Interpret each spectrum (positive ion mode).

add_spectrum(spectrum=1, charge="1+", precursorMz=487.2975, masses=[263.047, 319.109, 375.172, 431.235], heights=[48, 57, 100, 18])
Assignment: [M+H]+ of C29H43O4P; best candidate, uncertain: CC(C)(C)c1cc2c(c(C(C)(C)C)c1)OP(=O)(O)Oc1c(cc(C(C)(C)C)cc1C(C)(C)C)C2. Likely class: Organic phosphoric acids and derivatives. Retention time: 5.5 min.
Fragment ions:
431.235: C25H36O4P+ (loss of C4H8)
375.172: C21H28O4P+
319.109: C17H20O4P+
263.047: C13H12O4P+
Chance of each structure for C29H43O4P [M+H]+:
0.54 CC(C)(C)c1cc2c(c(C(C)(C)C)c1)OP(=O)(O)Oc1c(cc(C(C)(C)C)cc1C(C)(C)C)C2
0.04 CC(C)(C)c1ccc2c(C(C)(C)C)c1Cc1c(C(C)(C)C)ccc(c1C(C)(C)C)OP(=O)(O)O2
0.04 COP1(=O)Oc2c(cc(C(C)(C)C)cc2C(C)(C)C)-c2cc(C(C)(C)C)cc(C(C)(C)C)c2O1
0.04 CC(C)(C)c1cc2c(c(C(C)(C)C)c1)Cc1c(cc(C(C)(C)C)cc1C(C)(C)C)OP(=O)(O)O2
0.34 something else

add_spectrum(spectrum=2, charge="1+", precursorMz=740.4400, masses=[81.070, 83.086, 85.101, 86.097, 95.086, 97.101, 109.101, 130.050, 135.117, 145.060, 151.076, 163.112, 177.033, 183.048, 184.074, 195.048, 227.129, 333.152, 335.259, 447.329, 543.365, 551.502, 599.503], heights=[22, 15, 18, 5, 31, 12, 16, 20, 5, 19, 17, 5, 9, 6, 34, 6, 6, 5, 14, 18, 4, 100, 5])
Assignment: By mass alone: 163.112 C11H15O+, 151.076 C9H11O2+, 145.060 C5H9N2O3+, 130.050 C5H8NO3+, 109.101 C8H13+, 97.101 C7H13+, 95.086 C7H11+, 85.101 C6H13+, 83.086 C6H11+, 81.070 C6H9+. Retention time: 5.4 min.

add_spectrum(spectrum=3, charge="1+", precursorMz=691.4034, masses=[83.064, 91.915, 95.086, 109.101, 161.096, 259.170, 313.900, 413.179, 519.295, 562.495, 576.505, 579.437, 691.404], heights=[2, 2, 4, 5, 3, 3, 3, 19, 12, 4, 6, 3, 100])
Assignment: Tentative composition C36H60NaO11+. Retention time: 5.5 min.
Fragment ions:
691.404: precursor
413.179: C18H30NaO9+
259.170: C17H23O2+
161.096: C11H13O+
109.101: C8H13+
95.086: C7H11+

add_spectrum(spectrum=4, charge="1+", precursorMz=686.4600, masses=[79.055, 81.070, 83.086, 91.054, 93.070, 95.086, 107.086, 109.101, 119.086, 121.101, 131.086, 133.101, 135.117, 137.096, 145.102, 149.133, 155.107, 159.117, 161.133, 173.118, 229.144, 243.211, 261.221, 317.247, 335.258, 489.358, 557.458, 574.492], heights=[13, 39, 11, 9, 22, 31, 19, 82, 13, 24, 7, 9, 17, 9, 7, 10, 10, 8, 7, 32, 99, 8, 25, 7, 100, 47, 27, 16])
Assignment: By mass alone: 173.118 C9H17O3+, 161.133 C12H17+, 159.117 C12H15+, 155.107 C9H15O2+, 149.133 C11H17+, 145.102 C11H13+, 137.096 C9H13O+, 135.117 C10H15+, 133.101 C10H13+, 131.086 C10H11+, 121.101 C9H13+, 119.086 C9H11+, 109.101 C8H13+, 107.086 C8H11+, 95.086 C7H11+, 93.070 C7H9+, 91.054 C7H7+, 83.086 C6H11+, 81.070 C6H9+, 79.055 C6H7+. Formula candidates: C33H69NO11P+ (score 0.17, explains 96%). Retention time: 5.4 min.

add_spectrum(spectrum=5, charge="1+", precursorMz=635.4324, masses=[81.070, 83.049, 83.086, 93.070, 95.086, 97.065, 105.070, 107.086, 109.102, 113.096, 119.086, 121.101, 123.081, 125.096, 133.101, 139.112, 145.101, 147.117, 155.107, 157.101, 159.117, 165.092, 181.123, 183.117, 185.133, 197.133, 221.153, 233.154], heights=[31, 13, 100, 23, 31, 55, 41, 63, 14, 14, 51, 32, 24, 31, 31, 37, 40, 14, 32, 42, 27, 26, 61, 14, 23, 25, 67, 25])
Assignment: Tentative composition C40H59O6+. Another ion of the same compound would help confirm this. Retention time: 5.3 min.
Fragment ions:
233.154: C15H21O2+
221.153: C14H21O2+
197.133: C15H17+
185.133: C14H17+
183.117: C14H15+
181.123: C11H17O2+
165.092: C10H13O2+
159.117: C12H15+
157.101: C12H13+
155.107: C9H15O2+
147.117: C11H15+
145.101: C11H13+
139.112: C9H15O+
133.101: C10H13+
125.096: C8H13O+
123.081: C8H11O+
121.101: C9H13+
119.086: C9H11+
113.096: C7H13O+
109.102: C8H13+
107.086: C8H11+
105.070: C8H9+
97.065: C6H9O+
95.086: C7H11+
93.070: C7H9+
83.086: C6H11+
83.049: C5H7O+
81.070: C6H9+

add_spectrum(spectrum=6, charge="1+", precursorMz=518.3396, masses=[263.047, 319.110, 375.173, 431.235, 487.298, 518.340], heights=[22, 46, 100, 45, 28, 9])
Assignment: Neutral losses: CH5N to 487.298. Formula candidates: C30H49NO4P+ (score 0.34, explains 100%). Retention time: 5.5 min.

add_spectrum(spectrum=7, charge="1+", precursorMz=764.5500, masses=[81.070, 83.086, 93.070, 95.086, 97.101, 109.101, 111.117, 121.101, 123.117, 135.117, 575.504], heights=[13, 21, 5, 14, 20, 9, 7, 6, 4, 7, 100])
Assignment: By mass alone: 135.117 C10H15+, 121.101 C9H13+, 111.117 C8H15+, 109.101 C8H13+, 97.101 C7H13+, 95.086 C7H11+, 83.086 C6H11+, 81.070 C6H9+. Retention time: 5.4 min.

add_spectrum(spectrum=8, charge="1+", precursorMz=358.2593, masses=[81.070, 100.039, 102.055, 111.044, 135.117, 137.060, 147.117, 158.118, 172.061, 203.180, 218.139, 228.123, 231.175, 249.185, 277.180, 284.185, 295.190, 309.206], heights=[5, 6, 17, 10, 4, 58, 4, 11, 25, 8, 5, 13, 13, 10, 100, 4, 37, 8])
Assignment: Tentative composition C19H36NO5+. Retention time: 5.3 min.
Fragment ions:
309.206: C18H29O4+ (loss of CH7NO)
295.190: C17H27O4+ (loss of C2H9NO)
277.180: C17H25O3+ (loss of C2H11NO2)
249.185: C16H25O2+
231.175: C16H23O+
228.123: C11H18NO4+
218.139: C10H20NO4+
172.061: C7H10NO4+
158.118: C8H16NO2+
147.117: C11H15+
137.060: C8H9O2+
135.117: C10H15+
111.044: C6H7O2+
81.070: C6H9+

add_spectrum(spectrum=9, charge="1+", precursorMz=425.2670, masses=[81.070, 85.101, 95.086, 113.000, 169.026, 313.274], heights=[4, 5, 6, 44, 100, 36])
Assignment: [M+H]+ of C20H41O7P; a weak lead is CCCCCCCCCCCCCCCC(=O)OCC(O)COP(=O)(O)OC or something close to it. Retention time: 5.3 min.
Fragment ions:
313.274: C19H37O3+
169.026: C4H10O5P+
113.000: CH6O4P+
95.086: C7H11+
85.101: C6H13+
81.070: C6H9+
Chance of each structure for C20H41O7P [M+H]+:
0.62 CCCCCCCCCCCCCCCC(=O)OCC(O)COP(=O)(O)OC
0.05 CCCCCCCCCCCCCCCC(=O)OC(CO)COP(=O)(O)OC (in silico)
0.33 something else

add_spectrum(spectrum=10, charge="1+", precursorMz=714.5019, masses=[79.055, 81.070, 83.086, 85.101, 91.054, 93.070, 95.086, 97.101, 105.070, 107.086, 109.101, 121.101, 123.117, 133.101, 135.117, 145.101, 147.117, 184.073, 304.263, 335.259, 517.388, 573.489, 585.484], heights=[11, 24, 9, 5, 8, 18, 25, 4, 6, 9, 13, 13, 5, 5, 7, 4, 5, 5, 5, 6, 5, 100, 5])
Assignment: By mass alone: 147.117 C11H15+, 135.117 C10H15+, 133.101 C10H13+, 123.117 C9H15+, 121.101 C9H13+, 109.101 C8H13+, 107.086 C8H11+, 105.070 C8H9+, 95.086 C7H11+, 93.070 C7H9+, 91.054 C7H7+, 85.101 C6H13+, 83.086 C6H11+, 81.070 C6H9+, 79.055 C6H7+. Retention time: 5.5 min.

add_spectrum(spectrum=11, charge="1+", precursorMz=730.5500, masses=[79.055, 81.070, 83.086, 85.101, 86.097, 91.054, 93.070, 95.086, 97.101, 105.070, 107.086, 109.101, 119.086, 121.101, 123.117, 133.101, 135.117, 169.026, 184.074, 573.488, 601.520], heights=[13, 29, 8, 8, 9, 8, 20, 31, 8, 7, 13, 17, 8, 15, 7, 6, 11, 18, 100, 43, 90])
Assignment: By mass alone: 135.117 C10H15+, 133.101 C10H13+, 123.117 C9H15+, 121.101 C9H13+, 119.086 C9H11+, 109.101 C8H13+, 107.086 C8H11+, 105.070 C8H9+, 97.101 C7H13+, 95.086 C7H11+, 93.070 C7H9+, 91.054 C7H7+, 86.097 C5H12N+, 85.101 C6H13+, 83.086 C6H11+, 81.070 C6H9+, 79.055 C6H7+. Retention time: 5.5 min.

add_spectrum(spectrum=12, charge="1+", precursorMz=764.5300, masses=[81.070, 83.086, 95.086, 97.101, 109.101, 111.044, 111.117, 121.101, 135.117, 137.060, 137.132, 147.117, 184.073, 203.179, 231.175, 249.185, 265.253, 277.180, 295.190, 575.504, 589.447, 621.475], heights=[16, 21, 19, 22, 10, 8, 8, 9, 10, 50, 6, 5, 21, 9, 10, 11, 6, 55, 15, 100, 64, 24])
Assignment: By mass alone: 147.117 C11H15+, 137.132 C10H17+, 135.117 C10H15+, 121.101 C9H13+, 111.117 C8H15+, 111.044 C6H7O2+, 109.101 C8H13+, 97.101 C7H13+, 95.086 C7H11+, 83.086 C6H11+, 81.070 C6H9+. Retention time: 5.5 min.

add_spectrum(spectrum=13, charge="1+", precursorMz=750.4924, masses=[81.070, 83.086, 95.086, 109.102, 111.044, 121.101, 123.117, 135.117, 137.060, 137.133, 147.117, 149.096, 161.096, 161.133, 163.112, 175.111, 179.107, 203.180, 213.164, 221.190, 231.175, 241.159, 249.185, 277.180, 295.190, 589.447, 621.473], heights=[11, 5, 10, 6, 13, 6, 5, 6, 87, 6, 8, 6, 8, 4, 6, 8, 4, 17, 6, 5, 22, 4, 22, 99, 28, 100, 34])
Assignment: By mass alone: 163.112 C11H15O+, 149.096 C10H13O+, 147.117 C11H15+, 137.133 C10H17+, 135.117 C10H15+, 121.101 C9H13+, 111.044 C6H7O2+, 109.102 C8H13+, 95.086 C7H11+, 83.086 C6H11+, 81.070 C6H9+. Formula candidates: C38H73NO11P+ (score 0.47, explains 100%). Retention time: 5.5 min.

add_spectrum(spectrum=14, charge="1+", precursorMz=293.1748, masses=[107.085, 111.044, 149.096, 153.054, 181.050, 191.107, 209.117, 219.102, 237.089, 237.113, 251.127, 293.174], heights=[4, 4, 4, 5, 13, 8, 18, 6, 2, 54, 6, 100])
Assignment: Ion C17H25O4+, likely [M+H]+ of C17H24O4; structure open. Retention time: 5.3 min.
Fragment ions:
293.174: precursor
237.113: C13H17O4+ (loss of C4H8)
219.102: C13H15O3+ (loss of C4H10O)
209.117: C12H17O3+ (loss of C5H8O)
191.107: C12H15O2+
181.050: C9H9O4+
153.054: C8H9O3+
149.096: C10H13O+
111.044: C6H7O2+
107.085: C8H11+

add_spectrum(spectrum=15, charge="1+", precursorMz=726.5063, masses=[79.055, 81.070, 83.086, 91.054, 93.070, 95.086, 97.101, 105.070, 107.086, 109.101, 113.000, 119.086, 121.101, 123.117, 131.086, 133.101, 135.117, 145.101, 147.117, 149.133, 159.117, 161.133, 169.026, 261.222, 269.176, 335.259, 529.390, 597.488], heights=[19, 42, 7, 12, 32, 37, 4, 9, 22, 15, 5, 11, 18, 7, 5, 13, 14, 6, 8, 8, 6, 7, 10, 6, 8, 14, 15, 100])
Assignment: [M+NH4]+ of C40H69O8P; a weak lead is CCC=CCC=CCC=CCCCCCCCC(=O)OC(COC(=O)CCCCCCCC=CCC=CCCCCC)COP(=O)(O)OC or something close to it. Likely class: Glycerophospholipids. Retention time: 5.6 min.
Fragment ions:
529.390: C33H53O5+
335.259: C21H35O3+
269.176: C15H25O4+
261.222: C18H29O+
169.026: C4H10O5P+
161.133: C12H17+
159.117: C12H15+
149.133: C11H17+
147.117: C11H15+
145.101: C11H13+
135.117: C10H15+
133.101: C10H13+
131.086: C10H11+
123.117: C9H15+
121.101: C9H13+
119.086: C9H11+
113.000: CH6O4P+
109.101: C8H13+
107.086: C8H11+
105.070: C8H9+
97.101: C7H13+
95.086: C7H11+
93.070: C7H9+
91.054: C7H7+
83.086: C6H11+
81.070: C6H9+
79.055: C6H7+
Chance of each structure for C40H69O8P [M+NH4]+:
0.66 CCC=CCC=CCC=CCCCCCCCC(=O)OC(COC(=O)CCCCCCCC=CCC=CCCCCC)COP(=O)(O)OC
0.04 CCC=CCC=CCC=CCCCCCCCCCC(=O)OC(COC(=O)CCCCCCCC=CCC=CCCC)COP(=O)(O)OC
0.30 something else

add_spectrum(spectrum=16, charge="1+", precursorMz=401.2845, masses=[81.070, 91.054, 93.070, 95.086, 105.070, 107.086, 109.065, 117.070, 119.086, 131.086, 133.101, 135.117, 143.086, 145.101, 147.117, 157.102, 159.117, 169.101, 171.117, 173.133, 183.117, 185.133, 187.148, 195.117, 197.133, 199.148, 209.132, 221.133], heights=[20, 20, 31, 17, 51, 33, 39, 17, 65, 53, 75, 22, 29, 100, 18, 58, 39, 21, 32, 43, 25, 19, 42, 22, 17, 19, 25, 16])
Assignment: Formula candidates: C29H37O+ (score 0.89, explains 100%). Under C29H37O+: main product ions: 221.133 C17H17+, 209.132 C16H17+, 199.148 C15H19+, 197.133 C15H17+, 195.117 C15H15+, 187.148 C14H19+, 185.133 C14H17+, 183.117 C14H15+, 173.133 C13H17+, 171.117 C13H15+, 169.101 C13H13+, 159.117 C12H15+, 157.102 C12H13+, 147.117 C11H15+, 145.101 C11H13+, 143.086 C11H11+, 135.117 C10H15+, 133.101 C10H13+, 131.086 C10H11+, 119.086 C9H11+, 117.070 C9H9+, 109.065 C7H9O+, 107.086 C8H11+, 105.070 C8H9+, 95.086 C7H11+, 93.070 C7H9+, 91.054 C7H7+, 81.070 C6H9+. Retention time: 5.5 min.

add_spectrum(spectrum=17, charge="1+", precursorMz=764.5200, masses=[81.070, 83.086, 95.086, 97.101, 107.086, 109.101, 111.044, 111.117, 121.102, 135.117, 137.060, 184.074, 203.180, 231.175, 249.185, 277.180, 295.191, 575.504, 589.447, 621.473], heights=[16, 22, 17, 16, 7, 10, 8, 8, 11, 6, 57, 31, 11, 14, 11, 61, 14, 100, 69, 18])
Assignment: Tentative composition C43H75NO8P+. Retention time: 5.6 min.
Fragment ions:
575.504: C37H67O4+
295.191: C17H27O4+
277.180: C17H25O3+
249.185: C16H25O2+
231.175: C16H23O+
203.180: C15H23+
184.074: C5H15NO4P+
137.060: C8H9O2+
135.117: C10H15+
121.102: C9H13+
111.117: C8H15+
111.044: C6H7O2+
109.101: C8H13+
107.086: C8H11+
97.101: C7H13+
95.086: C7H11+
83.086: C6H11+
81.070: C6H9+

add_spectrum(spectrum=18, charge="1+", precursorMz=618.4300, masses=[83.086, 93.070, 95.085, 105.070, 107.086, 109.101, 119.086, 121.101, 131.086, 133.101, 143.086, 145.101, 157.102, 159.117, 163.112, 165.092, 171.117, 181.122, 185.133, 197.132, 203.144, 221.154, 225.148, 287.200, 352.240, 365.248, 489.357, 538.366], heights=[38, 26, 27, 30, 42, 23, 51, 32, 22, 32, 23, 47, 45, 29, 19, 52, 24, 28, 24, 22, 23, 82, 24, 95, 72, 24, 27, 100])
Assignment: By mass alone: 171.117 C13H15+, 165.092 C10H13O2+, 163.112 C11H15O+, 159.117 C12H15+, 157.102 C12H13+, 145.101 C11H13+, 143.086 C11H11+, 133.101 C10H13+, 131.086 C10H11+, 121.101 C9H13+, 119.086 C9H11+, 109.101 C8H13+, 107.086 C8H11+, 105.070 C8H9+, 95.085 C7H11+, 93.070 C7H9+, 83.086 C6H11+. Retention time: 5.5 min.

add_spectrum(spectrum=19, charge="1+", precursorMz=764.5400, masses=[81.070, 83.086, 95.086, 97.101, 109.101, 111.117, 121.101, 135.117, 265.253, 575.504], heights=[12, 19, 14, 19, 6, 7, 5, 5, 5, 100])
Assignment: By mass alone: 135.117 C10H15+, 121.101 C9H13+, 111.117 C8H15+, 109.101 C8H13+, 97.101 C7H13+, 95.086 C7H11+, 83.086 C6H11+, 81.070 C6H9+. Retention time: 5.4 min.

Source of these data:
Organism: Cucumis melo
Acquired on: Q Exactive
Sample: material: leaf 5; treatment: Pseudomonas 1606 and 3610 together
Title: bacterized plants
